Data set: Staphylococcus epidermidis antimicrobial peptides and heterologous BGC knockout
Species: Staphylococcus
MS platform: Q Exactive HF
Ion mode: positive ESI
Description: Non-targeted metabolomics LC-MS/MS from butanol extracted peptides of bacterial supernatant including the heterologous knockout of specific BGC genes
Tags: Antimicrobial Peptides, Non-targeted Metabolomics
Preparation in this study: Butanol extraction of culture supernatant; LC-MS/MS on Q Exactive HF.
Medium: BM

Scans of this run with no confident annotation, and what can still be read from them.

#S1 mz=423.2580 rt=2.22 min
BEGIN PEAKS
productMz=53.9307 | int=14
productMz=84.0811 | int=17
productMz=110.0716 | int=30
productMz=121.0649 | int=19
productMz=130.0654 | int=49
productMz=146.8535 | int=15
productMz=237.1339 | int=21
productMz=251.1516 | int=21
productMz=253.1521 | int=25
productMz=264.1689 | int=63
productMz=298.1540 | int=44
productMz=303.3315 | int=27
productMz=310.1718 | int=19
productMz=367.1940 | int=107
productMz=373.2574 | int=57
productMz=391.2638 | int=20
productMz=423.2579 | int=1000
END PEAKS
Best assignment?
Fragments with one fitting formula: 130.0654 C9H8N+, 121.0649 C8H9O+, 110.0716 C5H8N3+, 84.0811 C5H10N+. Often a marker: 130.0654 (indole methylene), 110.0716 (histidine immonium), 84.0811 (lysine or pipecolate immonium); isomers are possible.

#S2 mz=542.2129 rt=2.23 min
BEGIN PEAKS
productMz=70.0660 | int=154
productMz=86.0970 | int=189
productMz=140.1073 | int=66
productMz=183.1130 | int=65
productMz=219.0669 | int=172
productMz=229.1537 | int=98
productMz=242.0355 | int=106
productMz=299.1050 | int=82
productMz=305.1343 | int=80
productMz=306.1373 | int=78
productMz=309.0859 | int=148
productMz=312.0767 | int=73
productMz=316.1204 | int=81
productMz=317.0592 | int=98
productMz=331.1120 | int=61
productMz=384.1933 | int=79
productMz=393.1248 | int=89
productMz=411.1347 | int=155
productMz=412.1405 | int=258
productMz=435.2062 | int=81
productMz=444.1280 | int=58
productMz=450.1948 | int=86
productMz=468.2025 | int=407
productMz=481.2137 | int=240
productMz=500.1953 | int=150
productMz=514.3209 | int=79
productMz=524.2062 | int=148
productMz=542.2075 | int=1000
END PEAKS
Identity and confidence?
Fragments with one fitting formula: 140.1073 C8H14NO+, 86.0970 C5H12N+. Often a marker: 86.0970 (leucine or isoleucine immonium); isomers are possible.

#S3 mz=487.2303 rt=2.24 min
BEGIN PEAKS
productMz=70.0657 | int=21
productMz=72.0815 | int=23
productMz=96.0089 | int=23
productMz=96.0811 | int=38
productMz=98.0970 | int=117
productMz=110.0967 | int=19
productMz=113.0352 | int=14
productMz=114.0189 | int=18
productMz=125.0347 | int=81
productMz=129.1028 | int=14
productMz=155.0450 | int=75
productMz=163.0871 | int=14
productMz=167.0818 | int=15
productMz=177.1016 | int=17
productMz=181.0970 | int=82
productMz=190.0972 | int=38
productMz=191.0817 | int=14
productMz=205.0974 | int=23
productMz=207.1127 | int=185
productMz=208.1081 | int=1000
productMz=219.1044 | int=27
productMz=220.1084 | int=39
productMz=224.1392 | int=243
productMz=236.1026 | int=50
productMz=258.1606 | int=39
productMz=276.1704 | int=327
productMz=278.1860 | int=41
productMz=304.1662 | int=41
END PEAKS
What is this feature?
Fragments with one fitting formula: 125.0347 C5H5N2O2+, 98.0970 C6H12N+.
